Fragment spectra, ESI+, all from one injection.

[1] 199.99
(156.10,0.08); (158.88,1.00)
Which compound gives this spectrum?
Likely inorganic or metal-containing ion. Retention 1782 s. Collision energy 35.

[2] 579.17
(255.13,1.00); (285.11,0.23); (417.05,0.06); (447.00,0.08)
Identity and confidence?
Tentative composition C27H31O14+. A better scan would help confirm this. Retention 2404 s. Collision energy 35.

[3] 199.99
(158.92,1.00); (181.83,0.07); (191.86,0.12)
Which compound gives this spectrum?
Likely inorganic or metal-containing ion. Retention 1703 s. Collision energy 35.

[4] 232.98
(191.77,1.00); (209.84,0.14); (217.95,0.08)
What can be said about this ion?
Likely inorganic or metal-containing ion. Retention 1315 s. Collision energy 35.

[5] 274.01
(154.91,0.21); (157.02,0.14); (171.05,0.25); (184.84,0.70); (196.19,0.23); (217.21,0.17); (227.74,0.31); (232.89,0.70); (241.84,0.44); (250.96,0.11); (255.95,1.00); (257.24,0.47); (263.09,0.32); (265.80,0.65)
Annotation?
Likely inorganic or metal-containing ion. Retention 1527 s. Collision energy 35.

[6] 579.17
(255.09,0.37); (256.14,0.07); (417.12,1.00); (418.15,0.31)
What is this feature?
Tentative composition C27H31O14+. Retention 2015 s. Collision energy 35.

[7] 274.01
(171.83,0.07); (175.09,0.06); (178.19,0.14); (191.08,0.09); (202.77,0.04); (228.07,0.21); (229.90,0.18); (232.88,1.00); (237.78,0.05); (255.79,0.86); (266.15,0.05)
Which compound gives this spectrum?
Likely inorganic or metal-containing ion. Retention 1312 s. Collision energy 35.

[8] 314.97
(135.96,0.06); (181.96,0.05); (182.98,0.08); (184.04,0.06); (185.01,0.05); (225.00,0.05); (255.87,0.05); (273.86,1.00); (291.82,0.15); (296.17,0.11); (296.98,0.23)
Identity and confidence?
Likely inorganic or metal-containing ion. Retention 1329 s. Collision energy 35.

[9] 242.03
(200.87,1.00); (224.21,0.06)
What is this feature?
Likely inorganic or metal-containing ion. Retention 1561 s. Collision energy 35.

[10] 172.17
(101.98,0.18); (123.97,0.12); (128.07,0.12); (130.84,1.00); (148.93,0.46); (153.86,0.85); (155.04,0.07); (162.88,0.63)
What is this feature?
Tentative composition C10H22NO+. Retention 1239 s. Collision energy 35.

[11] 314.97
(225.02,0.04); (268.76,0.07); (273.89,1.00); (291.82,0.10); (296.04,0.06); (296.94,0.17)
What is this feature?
Likely inorganic or metal-containing ion. Retention 1326 s. Collision energy 35.

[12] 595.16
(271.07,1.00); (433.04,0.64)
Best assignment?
Tentative composition C27H31O15+. Retention 2184 s. Collision energy 35.

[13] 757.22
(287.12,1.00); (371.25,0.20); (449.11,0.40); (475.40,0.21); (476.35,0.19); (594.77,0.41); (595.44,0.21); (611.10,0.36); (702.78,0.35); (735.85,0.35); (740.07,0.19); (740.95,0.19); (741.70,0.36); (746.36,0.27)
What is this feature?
Tentative composition C33H41O20+. Retention 2362 s. Collision energy 35.

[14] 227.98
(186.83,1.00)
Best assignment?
Likely inorganic or metal-containing ion. Retention 1316 s. Collision energy 35.

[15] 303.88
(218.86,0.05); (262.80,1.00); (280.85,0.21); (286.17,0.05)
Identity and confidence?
Likely inorganic or metal-containing ion. Retention 1327 s. Collision energy 35.

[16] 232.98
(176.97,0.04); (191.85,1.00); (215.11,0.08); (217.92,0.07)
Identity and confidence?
Likely inorganic or metal-containing ion. A better scan would help confirm this. Retention 1557 s. Collision energy 35.

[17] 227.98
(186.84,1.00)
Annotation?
Likely inorganic or metal-containing ion. Retention 1477 s. Collision energy 35.

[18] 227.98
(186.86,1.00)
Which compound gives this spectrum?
Likely inorganic or metal-containing ion. Retention 1782 s. Collision energy 35.

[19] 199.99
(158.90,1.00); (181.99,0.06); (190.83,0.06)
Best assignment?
Likely inorganic or metal-containing ion. The spectrum may be mixed. Retention 1760 s. Collision energy 35.

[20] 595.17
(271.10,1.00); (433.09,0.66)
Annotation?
Tentative composition C27H31O15+. Retention 2186 s. Collision energy 35.

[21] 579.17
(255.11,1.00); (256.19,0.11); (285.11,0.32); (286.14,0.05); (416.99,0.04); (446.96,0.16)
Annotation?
Tentative composition C27H31O14+. A better scan would help confirm this. Retention 2426 s. Collision energy 35.

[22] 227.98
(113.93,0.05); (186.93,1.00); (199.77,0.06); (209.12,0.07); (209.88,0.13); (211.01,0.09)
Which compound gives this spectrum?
Likely inorganic or metal-containing ion. Retention 1761 s. Collision energy 35.

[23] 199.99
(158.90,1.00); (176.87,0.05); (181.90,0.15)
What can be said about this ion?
Likely inorganic or metal-containing ion. The spectrum may be mixed. Retention 1613 s. Collision energy 35.

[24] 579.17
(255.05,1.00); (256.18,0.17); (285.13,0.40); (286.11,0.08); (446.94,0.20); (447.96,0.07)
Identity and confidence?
Tentative composition C27H31O14+. A better scan would help confirm this. Retention 2424 s. Collision energy 35.

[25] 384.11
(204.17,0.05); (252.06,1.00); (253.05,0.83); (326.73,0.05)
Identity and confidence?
[M+H]+ of C14H17N5O8; best candidate, uncertain: S-N6-succinyladenosine, O=C(O)CC(Nc1ncnc2c1ncn2C1OC(CO)C(O)C1O)C(=O)O. A better scan would help confirm this. Retention 1692 s. Collision energy 35.
Chance of each structure for C14H17N5O8 [M+H]+: 0.61 S-N6-succinyladenosine, O=C(O)CC(Nc1ncnc2c1ncn2C1OC(CO)C(O)C1O)C(=O)O; 0.39 not listed

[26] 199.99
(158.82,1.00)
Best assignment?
Likely inorganic or metal-containing ion. Retention 1758 s. Collision energy 35.

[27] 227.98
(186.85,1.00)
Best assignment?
Likely inorganic or metal-containing ion. Retention 1756 s. Collision energy 35.

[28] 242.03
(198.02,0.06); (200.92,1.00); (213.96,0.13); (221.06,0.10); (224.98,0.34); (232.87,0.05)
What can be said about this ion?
Likely inorganic or metal-containing ion. Retention 1315 s. Collision energy 35.

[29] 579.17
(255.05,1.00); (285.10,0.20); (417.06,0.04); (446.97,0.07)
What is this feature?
Tentative composition C27H31O14+. A better scan would help confirm this. Retention 2403 s. Collision energy 35.

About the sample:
Listed for the study as a whole: food metagenome, blank sample
Mass spectrometer: LTQ-FT (Thermo Fisher Scientific)
Sample: organism: food metagenome; food: Tofu
Title: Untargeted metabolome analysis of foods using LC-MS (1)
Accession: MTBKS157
